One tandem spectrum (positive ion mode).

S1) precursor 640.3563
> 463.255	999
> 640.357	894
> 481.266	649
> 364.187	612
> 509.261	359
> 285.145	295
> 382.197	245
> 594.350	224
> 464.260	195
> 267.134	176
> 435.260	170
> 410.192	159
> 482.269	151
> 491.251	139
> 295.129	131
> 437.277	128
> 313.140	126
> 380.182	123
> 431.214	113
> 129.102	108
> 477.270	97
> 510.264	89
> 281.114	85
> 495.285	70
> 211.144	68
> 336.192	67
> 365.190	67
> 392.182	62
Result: Precursor loses CH2O2 to 594.350, C8H13NO5 to 437.277. No confident formula. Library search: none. RT 180 s.

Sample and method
Organism or sample type: Paenibacillus sp. OK003
MS platform: Q Exactive
Study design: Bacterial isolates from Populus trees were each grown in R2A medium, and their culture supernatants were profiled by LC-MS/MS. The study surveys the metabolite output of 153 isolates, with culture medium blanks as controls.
Sample metadata: method: C18 reverse phase, positive mode, Q Exactive; medium: R2A; extract: methanol-water (1:1); strain: Paenibacillus sp. OK003; material: culture supernatant
Title: Populus trees 153 microbial isolates
